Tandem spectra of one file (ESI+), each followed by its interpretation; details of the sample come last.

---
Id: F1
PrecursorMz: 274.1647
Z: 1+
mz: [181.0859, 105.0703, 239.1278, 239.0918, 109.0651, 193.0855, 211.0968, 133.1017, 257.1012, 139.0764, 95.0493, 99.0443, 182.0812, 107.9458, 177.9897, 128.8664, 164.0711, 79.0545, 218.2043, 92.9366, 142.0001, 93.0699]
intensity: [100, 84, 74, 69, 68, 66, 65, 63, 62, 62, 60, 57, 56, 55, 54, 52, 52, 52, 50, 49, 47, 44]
annotation: ["C10H13O3+ (loss of C3H11NO2)", "C8H9+", "C13H19O4+ (loss of H2O + NH3)", null, "C7H9O+", "C11H13O3+ (loss of C2H11NO2)", "C11H15O4+ (loss of C2H9NO)", "C10H13+", null, "C8H11O2+", "C6H7O+", "C5H7O2+", null, null, null, null, null, "C6H7+", null, null, null, "C7H9+"]
ID: Ion C13H24NO5+, likely [M+NH4]+ of C13H20O5; structure open. This scan alone may not settle the call. Estimated probability 0.90. Elutes at 3.7 min.

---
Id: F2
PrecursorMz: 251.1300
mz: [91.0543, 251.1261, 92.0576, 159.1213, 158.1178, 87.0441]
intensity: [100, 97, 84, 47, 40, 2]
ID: Low-mass fragments fit 91.0543 C7H7+. Commonly read as 91.0543 (benzyl or tropylium), though other structures fit. Elutes at 3.6 min.

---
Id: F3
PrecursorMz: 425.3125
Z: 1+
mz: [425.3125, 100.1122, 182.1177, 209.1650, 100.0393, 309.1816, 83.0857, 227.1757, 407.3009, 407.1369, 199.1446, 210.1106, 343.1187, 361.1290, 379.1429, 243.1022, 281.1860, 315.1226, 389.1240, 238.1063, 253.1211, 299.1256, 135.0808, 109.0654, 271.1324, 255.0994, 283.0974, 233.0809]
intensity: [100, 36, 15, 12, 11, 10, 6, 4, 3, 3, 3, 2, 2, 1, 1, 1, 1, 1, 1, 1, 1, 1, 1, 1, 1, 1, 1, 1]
annotation: ["C22H41N4O4+ (precursor)", "C6H14N+", "C10H16NO2+", "C12H21N2O+", "C4H6NO2+", "C16H25N2O4+", "C6H11+", "C12H23N2O2+", "C22H39N4O3+ (loss of H2O)", null, "C10H19N2O2+", null, null, null, null, null, null, null, null, null, null, null, null, null, null, null, null, null]
ID: Ion C22H41N4O4+, likely [M+H]+ of C22H40N4O4; structure open. Class: Lactams. Estimated probability 0.73. Elutes at 4.0 min.

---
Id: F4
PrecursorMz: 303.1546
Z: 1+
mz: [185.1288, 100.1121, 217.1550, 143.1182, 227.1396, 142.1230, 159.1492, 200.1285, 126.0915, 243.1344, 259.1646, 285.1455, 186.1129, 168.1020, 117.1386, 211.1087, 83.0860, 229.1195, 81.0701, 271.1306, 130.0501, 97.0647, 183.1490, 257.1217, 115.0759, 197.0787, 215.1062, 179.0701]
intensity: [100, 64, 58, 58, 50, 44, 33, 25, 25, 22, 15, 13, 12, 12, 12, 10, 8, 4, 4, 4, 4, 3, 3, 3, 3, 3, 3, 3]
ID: Neutral losses: CO2 to 259.1646, C2H4O2 to 243.1344, C3H2O3 to 217.1550. Tentative formulas, best first: C13H23N2O6+, score 0.89. The first would be C13H22N2O6 as [M+H]+. Assuming C13H23N2O6+: fragments: 285.1455 C13H21N2O5+, 259.1646 C12H23N2O4+, 243.1344 C11H19N2O4+, 229.1195 C10H17N2O4+, 227.1396 C11H19N2O3+, 217.1550 C10H21N2O3+, 211.1087 C10H15N2O3+, 200.1285 C10H18NO3+, 186.1129 C9H16NO3+, 185.1288 C9H17N2O2+, 168.1020 C9H14NO2+, 159.1492 C8H19N2O+, 143.1182 C7H15N2O+, 142.1230 C8H16NO+, 126.0915 C7H12NO+, 117.1386 C6H17N2+, 100.1121 C6H14N+, 83.0860 C6H11+. Elutes at 3.5 min.

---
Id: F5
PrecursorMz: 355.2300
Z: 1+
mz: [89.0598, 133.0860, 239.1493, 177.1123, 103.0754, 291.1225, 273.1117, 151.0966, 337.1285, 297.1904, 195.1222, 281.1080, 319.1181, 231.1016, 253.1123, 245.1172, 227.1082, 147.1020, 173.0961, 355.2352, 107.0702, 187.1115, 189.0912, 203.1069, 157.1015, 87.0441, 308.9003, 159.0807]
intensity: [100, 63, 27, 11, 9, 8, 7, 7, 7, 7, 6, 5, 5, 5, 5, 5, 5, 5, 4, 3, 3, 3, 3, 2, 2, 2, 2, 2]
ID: Low-mass fragments fit 151.0966 C6H15O4+, 133.0860 C6H13O3+, 103.0754 C5H11O2+, 89.0598 C4H9O2+. Commonly read as 133.0860 (polyethylene glycol unit), 89.0598 (polyethylene glycol unit), though other structures fit. Elutes at 4.2 min.

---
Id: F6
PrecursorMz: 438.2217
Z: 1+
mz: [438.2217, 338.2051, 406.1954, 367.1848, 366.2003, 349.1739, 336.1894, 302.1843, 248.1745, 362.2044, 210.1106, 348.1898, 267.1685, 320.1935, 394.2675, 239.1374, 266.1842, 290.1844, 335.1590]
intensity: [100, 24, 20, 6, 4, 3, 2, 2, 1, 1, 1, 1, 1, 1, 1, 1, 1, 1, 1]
annotation: ["C19H33N3NaO7+ (precursor)", "C15H29N3NaO4+", "C18H29N3NaO6+ (loss of CH4O)", "C16H28N2NaO6+ (loss of C3H5NO)", "C16H29N3NaO5+ (loss of C3H4O2)", "C16H26N2NaO5+ (loss of C3H7NO2)", "C15H27N3NaO4+", "C15H25N3NaO2+", "C12H23N3NaO+", "C17H29N3NaO4+ (loss of C2H4O3)", "C9H17NNaO3+", "C16H27N3NaO4+ (loss of C3H6O3)", null, null, null, null, null, null, null]
ID: Ion C19H33N3NaO7+, likely [M+Na]+ of C19H33N3O7; structure open. Estimated probability 0.81. Elutes at 4.0 min.

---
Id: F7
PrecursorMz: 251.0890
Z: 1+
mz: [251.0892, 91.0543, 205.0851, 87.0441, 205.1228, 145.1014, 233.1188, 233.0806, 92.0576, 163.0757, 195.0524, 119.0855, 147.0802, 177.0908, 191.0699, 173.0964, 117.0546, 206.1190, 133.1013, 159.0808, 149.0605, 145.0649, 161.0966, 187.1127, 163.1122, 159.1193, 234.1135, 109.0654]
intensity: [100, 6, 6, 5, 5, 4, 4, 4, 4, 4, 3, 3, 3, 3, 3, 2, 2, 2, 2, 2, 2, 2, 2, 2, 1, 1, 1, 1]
annotation: ["C11H16NaO5+ (precursor)", "C7H7+", null, "C4H7O2+", null, null, null, null, null, "C10H11O2+ (loss of CH5NaO3)", null, "C9H11+", "C10H11O+", "C11H13O2+ (loss of H3NaO3)", "C11H11O3+ (loss of H5NaO2)", null, "C5H9O3+", null, "C10H13+", "C11H11O+ (loss of H5NaO4)", "C9H9O2+", "C10H9O+", null, null, null, null, null, "C7H9O+"]
ID: Ion formula probably C11H16NaO5+. Estimated probability 0.72. Elutes at 3.6 min.

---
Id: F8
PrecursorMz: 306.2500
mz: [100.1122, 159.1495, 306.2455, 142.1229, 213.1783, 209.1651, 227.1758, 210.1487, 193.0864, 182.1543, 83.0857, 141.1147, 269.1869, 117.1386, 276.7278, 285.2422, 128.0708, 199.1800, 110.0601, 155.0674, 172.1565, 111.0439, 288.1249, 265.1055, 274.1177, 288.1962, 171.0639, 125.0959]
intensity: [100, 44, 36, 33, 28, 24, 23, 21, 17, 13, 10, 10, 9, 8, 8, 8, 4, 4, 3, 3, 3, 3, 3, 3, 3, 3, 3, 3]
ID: Low-mass fragments fit 159.1495 C8H19N2O+, 142.1229 C8H16NO+, 117.1386 C6H17N2+, 100.1122 C6H14N+, 83.0857 C6H11+. Elutes at 4.4 min.

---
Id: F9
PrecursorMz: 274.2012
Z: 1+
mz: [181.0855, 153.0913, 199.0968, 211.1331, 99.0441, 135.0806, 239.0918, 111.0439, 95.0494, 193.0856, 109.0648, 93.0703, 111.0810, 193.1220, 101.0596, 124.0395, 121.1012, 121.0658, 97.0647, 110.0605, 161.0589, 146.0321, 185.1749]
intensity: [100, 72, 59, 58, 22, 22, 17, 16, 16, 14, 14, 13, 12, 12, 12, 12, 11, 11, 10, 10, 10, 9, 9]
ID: Ion formula probably C14H28NO4+. The call may need more than this one scan. Elutes at 3.6 min.

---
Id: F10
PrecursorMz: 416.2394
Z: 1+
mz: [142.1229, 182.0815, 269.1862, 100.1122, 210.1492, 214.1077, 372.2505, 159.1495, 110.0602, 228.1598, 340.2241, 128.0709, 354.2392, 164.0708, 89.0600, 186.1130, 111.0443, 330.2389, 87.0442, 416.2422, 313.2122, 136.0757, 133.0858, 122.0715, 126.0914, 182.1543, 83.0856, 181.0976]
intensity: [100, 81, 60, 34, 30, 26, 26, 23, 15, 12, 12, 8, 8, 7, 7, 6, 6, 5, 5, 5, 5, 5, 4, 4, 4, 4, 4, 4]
annotation: ["C8H16NO+", "C9H12NO3+", "C14H25N2O3+", "C6H14N+", "C12H20NO2+", "C10H16NO4+", "C18H34N3O5+ (loss of CO2)", "C8H19N2O+", "C6H8NO+", "C12H22NO3+", "C17H30N3O4+ (loss of C2H4O3)", "C6H10NO2+", "C18H32N3O4+ (loss of CH2O3)", "C9H10NO2+", "C4H9O2+", "C9H16NO3+", "C6H7O2+", "C16H32N3O4+ (loss of C3H2O3)", "C4H7O2+", "C19H34N3O7+ (precursor)", "C16H29N2O4+", "C8H10NO+", "C6H13O3+", "C6H8N3+", "C7H12NO+", "C11H20NO+", null, null]
ID: Ion C19H34N3O7+, likely [M+H]+ of C19H33N3O7; structure open. Estimated probability 0.77. Elutes at 4.1 min.

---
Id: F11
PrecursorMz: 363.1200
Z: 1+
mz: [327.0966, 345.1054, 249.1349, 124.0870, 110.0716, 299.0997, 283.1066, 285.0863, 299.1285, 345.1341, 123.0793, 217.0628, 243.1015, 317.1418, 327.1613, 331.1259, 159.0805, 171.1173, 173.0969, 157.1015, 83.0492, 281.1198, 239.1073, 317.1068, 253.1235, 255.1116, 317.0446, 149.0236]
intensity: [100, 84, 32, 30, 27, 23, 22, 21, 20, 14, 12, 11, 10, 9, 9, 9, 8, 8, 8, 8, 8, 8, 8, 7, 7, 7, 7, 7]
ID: Ion formula probably C17H19N2O7+. This scan alone may not settle the call. Elutes at 4.2 min.

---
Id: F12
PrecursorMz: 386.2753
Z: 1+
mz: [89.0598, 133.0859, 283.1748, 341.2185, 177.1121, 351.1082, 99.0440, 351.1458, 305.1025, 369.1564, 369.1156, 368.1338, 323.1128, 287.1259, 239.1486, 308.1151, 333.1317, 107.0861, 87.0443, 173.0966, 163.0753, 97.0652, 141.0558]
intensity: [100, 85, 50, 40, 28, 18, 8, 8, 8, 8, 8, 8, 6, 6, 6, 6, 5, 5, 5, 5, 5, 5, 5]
annotation: ["C4H9O2+", "C6H13O3+", "C12H27O7+", "C15H33O8+ (loss of C2H7N)", "C8H17O4+", null, "C5H7O2+", null, null, null, null, null, null, null, "C10H23O6+", null, null, "C8H11+", "C4H7O2+", "C12H13O+", "C10H11O2+", "C6H9O+", null]
ID: Ion formula probably C17H40NO8+. Estimated probability 0.54. Elutes at 3.7 min.
Ranked candidates for C17H36O8 [M+NH4]+: CC(C)OCCOCCOCCOCCOCCOCCOCCO: 0.34; none of these: 0.66

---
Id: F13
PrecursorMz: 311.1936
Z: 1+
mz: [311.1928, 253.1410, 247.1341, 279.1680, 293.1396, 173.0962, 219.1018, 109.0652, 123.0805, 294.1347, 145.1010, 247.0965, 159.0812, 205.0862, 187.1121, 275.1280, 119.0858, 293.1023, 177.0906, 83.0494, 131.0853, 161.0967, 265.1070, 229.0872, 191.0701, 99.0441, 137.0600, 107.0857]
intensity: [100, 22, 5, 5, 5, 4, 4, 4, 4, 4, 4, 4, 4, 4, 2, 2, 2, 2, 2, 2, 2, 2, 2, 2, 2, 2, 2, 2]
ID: Neutral losses: CH4O to 279.1680. Low-mass fragments fit 109.0652 C7H9O+, 107.0857 C8H11+, 99.0441 C5H7O2+, 83.0494 C5H7O+. Elutes at 4.4 min.

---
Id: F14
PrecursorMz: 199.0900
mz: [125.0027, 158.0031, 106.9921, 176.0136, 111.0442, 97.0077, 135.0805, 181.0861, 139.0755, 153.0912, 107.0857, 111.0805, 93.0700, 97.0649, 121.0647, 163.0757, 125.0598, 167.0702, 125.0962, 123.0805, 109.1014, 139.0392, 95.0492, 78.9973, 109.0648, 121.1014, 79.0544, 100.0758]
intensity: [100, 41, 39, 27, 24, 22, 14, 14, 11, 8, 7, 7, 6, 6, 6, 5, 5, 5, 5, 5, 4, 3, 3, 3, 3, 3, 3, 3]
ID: Low-mass fragments fit 135.0805 C9H11O+, 121.0647 C8H9O+, 111.0805 C7H11O+, 107.0857 C8H11+, 97.0649 C6H9O+, 93.0700 C7H9+. Elutes at 3.6 min.

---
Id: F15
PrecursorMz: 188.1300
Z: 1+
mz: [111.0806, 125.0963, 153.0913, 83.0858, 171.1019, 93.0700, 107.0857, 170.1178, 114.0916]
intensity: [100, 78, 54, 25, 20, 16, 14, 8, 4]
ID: Low-mass fragments fit 171.1019 C9H15O3+, 170.1178 C9H16NO2+, 125.0963 C8H13O+, 111.0806 C7H11O+, 83.0858 C6H11+. Elutes at 4.2 min.

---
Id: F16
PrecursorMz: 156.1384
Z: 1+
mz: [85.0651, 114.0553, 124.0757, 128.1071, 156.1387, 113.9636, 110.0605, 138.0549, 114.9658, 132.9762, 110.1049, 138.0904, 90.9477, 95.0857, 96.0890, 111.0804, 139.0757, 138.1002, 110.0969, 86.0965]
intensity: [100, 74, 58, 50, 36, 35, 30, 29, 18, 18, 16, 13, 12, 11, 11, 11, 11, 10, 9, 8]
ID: Ion formula probably C9H18NO+. Elutes at 3.8 min.

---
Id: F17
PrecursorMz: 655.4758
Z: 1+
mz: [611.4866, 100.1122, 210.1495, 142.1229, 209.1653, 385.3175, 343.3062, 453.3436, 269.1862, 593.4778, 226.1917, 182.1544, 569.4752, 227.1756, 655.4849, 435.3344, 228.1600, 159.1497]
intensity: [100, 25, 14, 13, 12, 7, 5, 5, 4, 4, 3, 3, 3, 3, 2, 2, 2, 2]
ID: Neutral losses: CO2 to 611.4866. Low-mass fragments fit 142.1229 C8H16NO+, 100.1122 C6H14N+. Elutes at 4.4 min.

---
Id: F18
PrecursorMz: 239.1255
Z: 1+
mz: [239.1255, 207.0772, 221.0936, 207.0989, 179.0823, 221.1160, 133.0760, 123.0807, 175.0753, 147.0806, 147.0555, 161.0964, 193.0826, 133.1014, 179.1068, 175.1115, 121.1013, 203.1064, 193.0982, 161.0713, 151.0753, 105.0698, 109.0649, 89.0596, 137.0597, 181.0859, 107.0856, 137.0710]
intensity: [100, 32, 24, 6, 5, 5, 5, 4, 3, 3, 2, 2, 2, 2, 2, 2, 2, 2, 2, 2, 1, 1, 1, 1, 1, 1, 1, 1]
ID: Ion formula probably C11H20NaO4+. The call may need more than this one scan. Elutes at 4.1 min.

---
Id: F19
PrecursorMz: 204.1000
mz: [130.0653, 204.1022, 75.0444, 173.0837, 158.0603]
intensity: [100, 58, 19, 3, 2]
annotation: ["C9H8N+ (loss of C3H6O2)", "C12H14NO2+ (precursor)", "C3H7O2+", null, null]
ID: Ion C12H14NO2+, likely [M+H]+ of C12H13NO2; structure open. Estimated probability 0.82. Elutes at 4.3 min.

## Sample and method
Source: Pseudo-nitzschia multiseries
MS platform: Q-Exactive
Sample: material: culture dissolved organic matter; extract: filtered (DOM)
Study: Pseudonitzschia Metabolomes
